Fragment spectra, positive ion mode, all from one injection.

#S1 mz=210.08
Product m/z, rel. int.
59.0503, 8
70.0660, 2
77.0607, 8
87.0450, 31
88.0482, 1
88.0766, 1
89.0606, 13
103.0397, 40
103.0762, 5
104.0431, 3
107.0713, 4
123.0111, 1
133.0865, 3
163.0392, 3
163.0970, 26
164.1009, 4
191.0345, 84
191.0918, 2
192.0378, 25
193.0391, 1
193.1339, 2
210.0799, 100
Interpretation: Fragments with one fitting formula: 103.0762 C5H11O2+, 103.0397 C4H7O3+, 89.0606 C4H9O2+, 87.0450 C4H7O2+, 77.0607 C3H9O2+. Possible markers: 89.0606 (polyethylene glycol unit). tR 392 s.

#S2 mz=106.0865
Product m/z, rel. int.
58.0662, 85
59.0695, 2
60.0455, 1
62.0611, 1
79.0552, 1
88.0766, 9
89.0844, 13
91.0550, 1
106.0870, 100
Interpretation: Fragments with one fitting formula: 88.0766 C4H10NO+. tR 393 s.

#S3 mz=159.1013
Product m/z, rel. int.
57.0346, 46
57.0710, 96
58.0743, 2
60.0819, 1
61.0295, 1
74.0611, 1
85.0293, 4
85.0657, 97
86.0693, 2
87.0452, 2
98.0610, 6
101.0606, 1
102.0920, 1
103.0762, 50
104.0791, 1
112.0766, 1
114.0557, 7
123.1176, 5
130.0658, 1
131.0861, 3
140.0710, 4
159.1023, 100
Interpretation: Fragments with one fitting formula: 114.0557 C5H8NO2+, 103.0762 C5H11O2+, 98.0610 C5H8NO+, 85.0657 C5H9O+. tR 393 s.

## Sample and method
Organism or sample type: Sphingomonas_sp
Mass spectrometer: Q Exactive
Preparation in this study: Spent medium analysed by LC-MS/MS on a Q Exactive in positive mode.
Sample metadata: material: spent medium; method: Q Exactive, positive mode, LC-MS/MS; treatment: bacterial isolate incubation in plant exudates; strain: URHD0057
Title: Avena isolates exudates uptake
Tags: Avena, isolates, exudates, uptake
Repository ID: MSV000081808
